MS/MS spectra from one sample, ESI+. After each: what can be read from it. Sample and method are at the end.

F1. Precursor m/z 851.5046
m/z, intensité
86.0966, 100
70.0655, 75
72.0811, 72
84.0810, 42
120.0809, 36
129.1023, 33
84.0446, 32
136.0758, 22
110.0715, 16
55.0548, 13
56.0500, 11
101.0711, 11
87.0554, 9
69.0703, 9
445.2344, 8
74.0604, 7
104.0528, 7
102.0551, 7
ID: Low-mass fragments fit 136.0758 C8H10NO+, 129.1023 C6H13N2O+, 120.0809 C8H10N+, 110.0715 C5H8N3+, 102.0551 C4H8NO2+, 101.0711 C4H9N2O+, 87.0554 C3H7N2O+, 86.0966 C5H12N+, 84.0810 C5H10N+, 84.0446 C4H6NO+, 74.0604 C3H8NO+, 72.0811 C4H10N+, 70.0655 C4H8N+, 69.0703 C5H9+, 56.0500 C3H6N+, 55.0548 C4H7+. No formula scored well. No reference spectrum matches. tR 4.6 min.

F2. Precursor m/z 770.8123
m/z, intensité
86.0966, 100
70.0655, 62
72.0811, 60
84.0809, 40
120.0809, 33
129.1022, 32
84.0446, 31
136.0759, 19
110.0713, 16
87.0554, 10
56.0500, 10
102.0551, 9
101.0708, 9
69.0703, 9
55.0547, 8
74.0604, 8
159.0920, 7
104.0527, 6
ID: Low-mass fragments fit 159.0920 C10H11N2+, 136.0759 C8H10NO+, 129.1022 C6H13N2O+, 120.0809 C8H10N+, 110.0713 C5H8N3+, 102.0551 C4H8NO2+, 101.0708 C4H9N2O+, 87.0554 C3H7N2O+, 86.0966 C5H12N+, 84.0809 C5H10N+, 84.0446 C4H6NO+, 74.0604 C3H8NO+, 72.0811 C4H10N+, 70.0655 C4H8N+, 69.0703 C5H9+, 56.0500 C3H6N+, 55.0547 C4H7+. No formula scored well. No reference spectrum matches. tR 4.6 min.

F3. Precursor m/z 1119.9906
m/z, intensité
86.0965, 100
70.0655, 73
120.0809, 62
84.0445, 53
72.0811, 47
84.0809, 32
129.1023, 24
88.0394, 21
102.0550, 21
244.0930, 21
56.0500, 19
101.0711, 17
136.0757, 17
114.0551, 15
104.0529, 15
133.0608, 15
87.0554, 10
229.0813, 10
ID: Low-mass fragments fit 136.0757 C8H10NO+, 129.1023 C6H13N2O+, 120.0809 C8H10N+, 114.0551 C5H8NO2+, 102.0550 C4H8NO2+, 101.0711 C4H9N2O+, 88.0394 C3H6NO2+, 87.0554 C3H7N2O+, 86.0965 C5H12N+, 84.0809 C5H10N+, 84.0445 C4H6NO+, 72.0811 C4H10N+, 70.0655 C4H8N+, 56.0500 C3H6N+. No formula scored well. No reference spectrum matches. tR 4.7 min.
